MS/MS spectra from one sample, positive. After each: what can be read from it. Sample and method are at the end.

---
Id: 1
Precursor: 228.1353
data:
  - [85.0400, 9.0, "C3H5N2O+ (C7H13NO2 lost)"]
  - [86.0977, 12.3, "C5H12N+ (C5H6N2O3 lost)"]
  - [96.0820, 5.3, "C6H10N+ (C4H8N2O3 lost)"]
  - [113.0347, 2.3]
  - [113.1069, 17.2, "C6H13N2+ (C4H5NO3 lost)"]
  - [129.1034, 3.1]
  - [141.1031, 46.7, "C7H13N2O+ (C3H5NO2 lost)"]
  - [166.0558, 2.0]
  - [169.0983, 15.5, "C8H13N2O2+ (C2H5NO lost)"]
  - [170.1009, 2.5]
  - [181.0950, 2.8]
  - [211.1088, 100.0, "C10H15N2O3+ (NH3 lost)"]
  - [212.1118, 9.2]
  - [228.1383, 5.0]
Assignment: Likely formula C10H17N3O3 ([M+H]+, ion C10H18N3O3+). Likely class: Carboxylic acids and derivatives. Elutes at 0.7 min.
Chance of each structure for C10H17N3O3 [M+H]+: Cordycedipeptide A, CCC(C)C1NC(=O)C(CC(N)=O)NC1=O, p=39%; CC(C)CC1NC(=O)C(CC(N)=O)NC1=O, p=20%; not listed, p=41%

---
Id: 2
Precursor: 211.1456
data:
  - [84.0455, 10.9, "C4H6NO+ (C7H13NO lost)"]
  - [84.0816, 60.3, "C5H10N+ (C6H9NO2 lost)"]
  - [86.0964, 25.2, "C5H12N+ (C6H7NO2 lost)"]
  - [98.0611, 13.1, "C5H8NO+ (C6H11NO lost)"]
  - [111.0883, 8.3]
  - [119.0544, 3.3]
  - [126.0774, 5.0]
  - [129.1025, 30.4, "C6H13N2O+ (C5H6O lost)"]
  - [130.0872, 6.4, "C6H12NO2+ (C5H7N lost)"]
  - [136.0781, 23.7]
  - [137.0837, 6.7]
  - [138.0536, 5.1, "C7H8NO2+ (C4H11N lost)"]
  - [138.0892, 3.4]
  - [138.1281, 3.9, "C9H16N+ (C2H3NO2 lost)"]
  - [139.0951, 3.3]
  - [141.0913, 4.1, "C8H13O2+ (C3H6N2 lost)"]
  - [141.1088, 3.6]
  - [142.1300, 3.6]
  - [144.0817, 4.2, "C10H10N+ (CH9NO2 lost)"]
  - [149.1076, 3.3, "C9H13N2+ (C2H6O2 lost)"]
  - [152.1442, 3.6, "C10H18N+ (CHNO2 lost)"]
  - [154.0765, 8.6]
  - [155.1543, 3.7, "C9H19N2+ (C2O2 lost)"]
  - [183.1501, 8.8, "C10H19N2O+ (CO lost)"]
  - [194.0761, 3.7]
  - [194.1128, 6.2]
  - [195.1161, 4.3]
  - [211.1456, 100.0, "C11H19N2O2+ (precursor)"]
Assignment: Ion formula probably C11H19N2O2+. A better scan would help confirm this. Elutes at 0.8 min.

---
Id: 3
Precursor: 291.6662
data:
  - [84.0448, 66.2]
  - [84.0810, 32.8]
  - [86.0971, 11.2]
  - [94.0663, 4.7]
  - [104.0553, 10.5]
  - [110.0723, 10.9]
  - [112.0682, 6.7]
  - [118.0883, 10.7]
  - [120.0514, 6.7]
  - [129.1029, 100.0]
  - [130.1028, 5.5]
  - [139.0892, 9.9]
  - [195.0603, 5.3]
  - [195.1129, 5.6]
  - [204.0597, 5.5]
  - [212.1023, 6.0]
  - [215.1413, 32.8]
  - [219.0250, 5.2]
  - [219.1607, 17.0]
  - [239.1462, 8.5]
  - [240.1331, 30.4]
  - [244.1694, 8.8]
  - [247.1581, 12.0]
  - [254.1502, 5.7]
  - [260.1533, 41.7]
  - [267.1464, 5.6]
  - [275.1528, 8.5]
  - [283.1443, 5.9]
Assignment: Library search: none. No confident formula. By mass alone: 86.0971 C5H12N+, 84.0810 C5H10N+, 84.0448 C4H6NO+. Possible markers: 84.0810 (lysine or pipecolate immonium), 84.0448 (glutamate or glutamine fragment). Elutes at 0.8 min.

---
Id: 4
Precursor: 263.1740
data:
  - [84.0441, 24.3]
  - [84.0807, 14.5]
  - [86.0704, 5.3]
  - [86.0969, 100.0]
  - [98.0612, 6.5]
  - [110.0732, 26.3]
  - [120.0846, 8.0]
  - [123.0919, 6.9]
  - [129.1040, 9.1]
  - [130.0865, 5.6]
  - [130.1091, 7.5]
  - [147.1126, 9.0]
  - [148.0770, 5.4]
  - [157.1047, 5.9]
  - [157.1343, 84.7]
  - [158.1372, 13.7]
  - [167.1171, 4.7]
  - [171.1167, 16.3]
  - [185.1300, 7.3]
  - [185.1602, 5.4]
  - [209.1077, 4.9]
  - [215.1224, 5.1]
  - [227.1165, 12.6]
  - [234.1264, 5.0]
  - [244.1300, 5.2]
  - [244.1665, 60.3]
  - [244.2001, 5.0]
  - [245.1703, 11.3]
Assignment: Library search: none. No confident formula. By mass alone: 123.0919 C7H11N2+, 98.0612 C5H8NO+, 86.0969 C5H12N+, 84.0807 C5H10N+. Possible markers: 86.0969 (leucine or isoleucine immonium). Elutes at 0.7 min.

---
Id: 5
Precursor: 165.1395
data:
  - [84.9578, 2.4]
  - [91.0548, 2.6, "C7H7+ (C3H10N2 lost)"]
  - [95.0602, 21.7, "C5H7N2+ (C5H10 lost)"]
  - [102.9704, 1.5]
  - [109.0705, 1.9]
  - [111.0547, 1.2]
  - [114.0643, 2.4]
  - [120.0812, 10.7, "C8H10N+ (C2H7N lost)"]
  - [123.0288, 1.1]
  - [123.0941, 2.1]
  - [125.9885, 3.6]
  - [130.0566, 2.0]
  - [139.0855, 4.5]
  - [139.1237, 1.6, "C8H15N2+ (C2H2 lost)"]
  - [141.9578, 2.1]
  - [146.0565, 1.5]
  - [147.0666, 1.9]
  - [147.0884, 1.7]
  - [148.0378, 2.7]
  - [149.0616, 1.7]
  - [165.1384, 100.0, "C10H17N2+ (precursor)"]
Assignment: Likely formula C10H16N2 ([M+H]+, ion C10H17N2+). Elutes at 0.7 min.

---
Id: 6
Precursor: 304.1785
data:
  - [86.0987, 3.7]
  - [91.0548, 8.4, "C7H7+"]
  - [98.0604, 8.8, "C5H8NO+"]
  - [105.0697, 1.2]
  - [112.0870, 1.7, "C5H10N3+ (C10H12N2O2 lost)"]
  - [120.0791, 7.8, "C8H10N+ (C7H12N4O2 lost)"]
  - [121.0913, 1.3]
  - [129.1034, 3.0, "C6H13N2O+ (C9H9N3O lost)"]
  - [130.0621, 2.1, "C4H8N3O2+ (C11H14N2 lost)"]
  - [148.0779, 1.2]
  - [154.0743, 1.4]
  - [157.0830, 1.4]
  - [157.1008, 1.2]
  - [159.1148, 1.4]
  - [172.0771, 1.3]
  - [172.1146, 4.1]
  - [175.0873, 6.3, "C10H11N2O+ (C5H11N3O lost)"]
  - [200.1075, 14.7, "C13H14NO+ (C2H8N4O lost)"]
  - [201.1133, 1.5]
  - [203.0836, 1.2]
  - [216.1482, 2.6, "C13H18N3+ (C2H4N2O2 lost)"]
  - [217.1352, 27.8, "C13H17N2O+ (C2H5N3O lost)"]
  - [219.1461, 1.4]
  - [244.1460, 2.7, "C14H18N3O+ (CH4N2O lost)"]
  - [245.1306, 41.7]
  - [246.1322, 7.5]
  - [287.1503, 7.0, "C15H19N4O2+ (NH3 lost)"]
  - [304.1785, 100.0, "C15H22N5O2+ (precursor)"]
Assignment: Ion formula C15H22N5O2+; adduct and structure open. Likely class: Carboxylic acids and derivatives. Elutes at 0.9 min.

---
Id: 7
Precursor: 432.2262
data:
  - [115.0563, 2.6]
  - [117.0606, 2.5]
  - [118.0657, 10.8, "C8H8N+"]
  - [130.0672, 2.4]
  - [132.0815, 5.7, "C9H10N+"]
  - [141.1021, 2.4]
  - [142.0662, 3.8]
  - [143.0744, 2.8]
  - [144.0817, 8.9, "C10H10N+"]
  - [146.0609, 33.9, "C9H8NO+"]
  - [147.0627, 3.4]
  - [159.0937, 4.7]
  - [170.0618, 5.8]
  - [188.0718, 100.0, "C11H10NO2+"]
  - [189.0757, 10.6]
  - [205.0988, 45.8, "C16H13+"]
  - [206.0985, 4.2]
  - [211.1088, 3.8]
Assignment: [M+H]+ of C21H29N5O5; a weak lead is CC(C)CC(NC(=O)C(N)CC(N)=O)C(=O)NC(Cc1c[nH]c2ccccc12)C(=O)O or something close to it. Elutes at 0.9 min.
Chance of each structure for C21H29N5O5 [M+H]+: CC(C)CC(NC(=O)C(N)CC(N)=O)C(=O)NC(Cc1c[nH]c2ccccc12)C(=O)O, p=23%; CCC(C)C(NC(=O)C(N)CC(N)=O)C(=O)NC(Cc1c[nH]c2ccccc12)C(=O)O, p=7%; not listed, p=70%

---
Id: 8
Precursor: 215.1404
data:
  - [83.0687, 9.7]
  - [84.9585, 7.6]
  - [85.0384, 15.3, "C3H5N2O+ (C7H14O2 lost)"]
  - [86.0965, 30.3, "C5H12N+ (C5H7NO3 lost)"]
  - [87.1009, 7.9]
  - [96.0793, 7.9, "C6H10N+ (C4H9NO3 lost)"]
  - [101.0713, 7.4, "C4H9N2O+ (C6H10O2 lost)"]
  - [110.0725, 17.7]
  - [114.0911, 6.5, "C6H12NO+ (C4H7NO2 lost)"]
  - [126.0933, 8.2]
  - [130.0448, 6.8]
  - [138.0584, 10.0]
  - [141.0383, 6.8]
  - [141.0674, 7.6]
  - [141.0994, 40.0]
  - [141.1437, 15.0]
  - [150.0823, 8.8]
  - [153.1388, 6.2, "C9H17N2+ (CH2O3 lost)"]
  - [166.1017, 8.2]
  - [168.1113, 6.5]
  - [169.1323, 80.9, "C9H17N2O+ (CH2O2 lost)"]
  - [170.1407, 20.0]
  - [183.0806, 7.1]
  - [187.1447, 23.8, "C9H19N2O2+ (CO lost)"]
  - [197.0871, 9.1]
  - [197.1294, 64.7, "C10H17N2O2+ (H2O lost)"]
  - [198.1297, 17.7]
  - [215.1403, 100.0, "C10H19N2O3+ (precursor)"]
Assignment: Ion formula probably C10H19N2O3+. Elutes at 0.8 min.

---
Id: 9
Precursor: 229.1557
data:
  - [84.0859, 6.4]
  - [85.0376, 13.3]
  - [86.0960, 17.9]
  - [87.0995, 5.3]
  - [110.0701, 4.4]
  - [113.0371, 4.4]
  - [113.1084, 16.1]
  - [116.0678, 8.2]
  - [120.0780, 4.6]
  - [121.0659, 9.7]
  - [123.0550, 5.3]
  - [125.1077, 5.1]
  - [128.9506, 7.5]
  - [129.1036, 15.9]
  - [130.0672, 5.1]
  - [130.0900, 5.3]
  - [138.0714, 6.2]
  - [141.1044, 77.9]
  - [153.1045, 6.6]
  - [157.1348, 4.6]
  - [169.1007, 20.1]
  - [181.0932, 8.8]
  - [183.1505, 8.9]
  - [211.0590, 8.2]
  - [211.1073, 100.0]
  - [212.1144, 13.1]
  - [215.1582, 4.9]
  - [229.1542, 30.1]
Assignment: Ion formula probably C11H21N2O3+. A better scan would help confirm this. Some main peaks are unassigned, so the spectrum may be mixed. Elutes at 0.7 min.

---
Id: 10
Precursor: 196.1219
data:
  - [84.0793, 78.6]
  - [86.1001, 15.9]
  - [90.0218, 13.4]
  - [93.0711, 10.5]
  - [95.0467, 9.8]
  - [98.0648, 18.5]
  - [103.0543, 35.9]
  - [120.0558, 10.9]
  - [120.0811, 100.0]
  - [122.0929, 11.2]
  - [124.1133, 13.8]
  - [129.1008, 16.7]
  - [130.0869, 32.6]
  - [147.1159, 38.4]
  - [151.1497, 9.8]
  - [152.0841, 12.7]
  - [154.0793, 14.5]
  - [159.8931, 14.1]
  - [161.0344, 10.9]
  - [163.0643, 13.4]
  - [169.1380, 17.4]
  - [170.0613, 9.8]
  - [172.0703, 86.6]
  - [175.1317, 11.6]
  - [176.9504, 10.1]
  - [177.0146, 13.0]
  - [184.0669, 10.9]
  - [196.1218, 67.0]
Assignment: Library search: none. No confident formula. By mass alone: 124.1133 C8H14N+, 120.0811 C8H10N+. Possible markers: 120.0811 (phenylalanine immonium). Elutes at 0.9 min.

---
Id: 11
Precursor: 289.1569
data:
  - [79.0538, 5.5, "C6H7+"]
  - [84.0409, 2.9]
  - [84.0818, 2.8]
  - [85.0421, 2.0]
  - [86.0977, 9.0, "C5H12N+"]
  - [95.0592, 1.9]
  - [103.0568, 12.2]
  - [105.0707, 82.3, "C8H9+ (C8H12N2O3 lost)"]
  - [106.0720, 5.6]
  - [113.0693, 2.3]
  - [117.0579, 2.6]
  - [120.0848, 1.9]
  - [147.1226, 3.4]
  - [159.0938, 2.5]
  - [173.1269, 4.3, "C8H17N2O2+ (C8H4O lost)"]
  - [174.1335, 3.3]
  - [175.0606, 2.1]
  - [185.1653, 5.2]
  - [189.1272, 7.3, "C13H17O+ (C3H4N2O2 lost)"]
  - [190.7842, 2.7]
  - [200.1284, 3.5, "C10H18NO3+ (C6H3N lost)"]
  - [212.1428, 2.3]
  - [213.1630, 4.5]
  - [221.0951, 2.1]
  - [226.1552, 1.9]
  - [244.1606, 2.9]
  - [252.1128, 2.0]
  - [289.1567, 100.0, "C16H21N2O3+ (precursor)"]
Assignment: Ion formula probably C16H21N2O3+. Elutes at 0.7 min.

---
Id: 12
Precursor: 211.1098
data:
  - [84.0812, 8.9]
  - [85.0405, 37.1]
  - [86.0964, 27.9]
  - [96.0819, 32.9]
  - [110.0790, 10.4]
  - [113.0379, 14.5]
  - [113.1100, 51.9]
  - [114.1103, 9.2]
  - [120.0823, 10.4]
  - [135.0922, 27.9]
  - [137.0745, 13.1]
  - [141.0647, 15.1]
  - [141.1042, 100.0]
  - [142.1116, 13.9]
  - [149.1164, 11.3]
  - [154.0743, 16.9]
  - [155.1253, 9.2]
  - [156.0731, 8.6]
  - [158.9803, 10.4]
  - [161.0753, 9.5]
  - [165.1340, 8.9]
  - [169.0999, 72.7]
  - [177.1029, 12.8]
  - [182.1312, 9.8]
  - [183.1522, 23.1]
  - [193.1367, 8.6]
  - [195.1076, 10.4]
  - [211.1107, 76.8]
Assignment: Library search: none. No confident formula. Precursor loses C2H2O to 169.0999. By mass alone: 149.1164 C7H17O3+, 96.0819 C6H10N+, 86.0964 C5H12N+, 85.0405 C3H5N2O+, 84.0812 C5H10N+. Possible markers: 86.0964 (leucine or isoleucine immonium). Elutes at 0.7 min.

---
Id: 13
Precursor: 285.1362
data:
  - [81.0468, 0.8]
  - [82.0542, 2.8]
  - [83.0616, 2.8, "C4H7N2+"]
  - [86.0969, 2.2, "C5H12N+ (C10H5N3O2 lost)"]
  - [93.0455, 1.0, "C5H5N2+ (C10H12N2O2 lost)"]
  - [95.0612, 1.6, "C5H7N2+ (C10H10N2O2 lost)"]
  - [101.0705, 0.8]
  - [103.0530, 0.8]
  - [110.0722, 23.4]
  - [113.0322, 0.8]
  - [120.0819, 8.2, "C8H10N+ (C7H7N3O2 lost)"]
  - [121.0831, 1.0]
  - [127.0873, 1.1, "C6H11N2O+ (C9H6N2O lost)"]
  - [130.0632, 1.0, "C9H8N+ (C6H9N3O2 lost)"]
  - [136.0785, 0.8]
  - [138.0647, 1.3, "C6H8N3O+ (C9H9NO lost)"]
  - [166.0630, 4.1, "C12H8N+ (C3H9N3O2 lost)"]
  - [167.0643, 1.1]
  - [173.0984, 0.8]
  - [173.1282, 4.7]
  - [195.0905, 1.2, "C13H11N2+ (C2H6N2O2 lost)"]
  - [211.1108, 0.9]
  - [212.1184, 8.5, "C13H14N3+ (C2H3NO2 lost)"]
  - [224.1232, 0.9]
  - [257.1416, 8.7, "C14H17N4O+ (CO lost)"]
  - [258.1456, 3.2]
  - [268.1139, 2.5]
  - [285.1364, 100.0, "C15H17N4O2+ (precursor)"]
Assignment: [M+H]+ of C15H16N4O2; a weak lead is CYCLO(-HIS-PHE), O=C1NC(Cc2cnc[nH]2)C(=O)NC1Cc1ccccc1 or something close to it. Likely class: Carboxylic acids and derivatives. Elutes at 0.8 min.
Chance of each structure: CYCLO(-HIS-PHE), O=C1NC(Cc2cnc[nH]2)C(=O)NC1Cc1ccccc1 as [M+H]+, p=68%; Phe-his, NC(Cc1ccccc1)C(=O)NC(Cc1cnc[nH]1)C(=O)O as [M+H-H2O]+, p=9%; not listed, p=23%

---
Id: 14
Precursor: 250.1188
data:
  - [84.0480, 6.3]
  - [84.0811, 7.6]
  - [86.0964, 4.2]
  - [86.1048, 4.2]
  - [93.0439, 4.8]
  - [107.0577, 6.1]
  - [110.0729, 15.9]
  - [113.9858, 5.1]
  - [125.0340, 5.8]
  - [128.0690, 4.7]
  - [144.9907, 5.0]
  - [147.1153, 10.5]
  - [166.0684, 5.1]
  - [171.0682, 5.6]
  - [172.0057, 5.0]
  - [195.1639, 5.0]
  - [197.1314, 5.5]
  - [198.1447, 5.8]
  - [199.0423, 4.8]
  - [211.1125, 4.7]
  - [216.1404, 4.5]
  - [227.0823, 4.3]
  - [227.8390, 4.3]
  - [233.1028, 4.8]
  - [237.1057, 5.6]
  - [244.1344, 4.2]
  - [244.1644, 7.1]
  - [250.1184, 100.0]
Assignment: Ion formula probably C10H17N3NaO3+. Another ion of the same compound would help confirm this. Elutes at 0.7 min.

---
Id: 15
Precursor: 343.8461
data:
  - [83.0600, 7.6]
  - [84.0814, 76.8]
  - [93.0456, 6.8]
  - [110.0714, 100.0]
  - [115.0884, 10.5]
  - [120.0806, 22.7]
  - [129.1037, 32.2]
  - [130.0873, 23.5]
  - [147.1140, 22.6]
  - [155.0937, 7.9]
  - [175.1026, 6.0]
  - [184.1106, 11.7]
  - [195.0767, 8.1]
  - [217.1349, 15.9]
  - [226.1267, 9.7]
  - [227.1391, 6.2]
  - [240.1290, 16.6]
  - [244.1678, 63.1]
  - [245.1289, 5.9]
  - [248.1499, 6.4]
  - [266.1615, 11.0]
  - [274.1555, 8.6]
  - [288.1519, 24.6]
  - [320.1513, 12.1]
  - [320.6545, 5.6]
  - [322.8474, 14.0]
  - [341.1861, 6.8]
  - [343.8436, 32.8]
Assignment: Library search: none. No confident formula. By mass alone: 130.0873 C6H12NO2+, 84.0814 C5H10N+. Possible markers: 84.0814 (lysine or pipecolate immonium). Elutes at 0.8 min.

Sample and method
Study organism: Escherichia coli
MS platform: maXis 4G
Preparation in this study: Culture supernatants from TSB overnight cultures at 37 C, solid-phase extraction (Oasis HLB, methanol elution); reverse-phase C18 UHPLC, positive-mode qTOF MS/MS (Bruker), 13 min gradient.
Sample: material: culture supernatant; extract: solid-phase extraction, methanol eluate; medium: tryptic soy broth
Title: AMG Bloom Attack
Tags: bacteria, cultures, bloom
MassIVE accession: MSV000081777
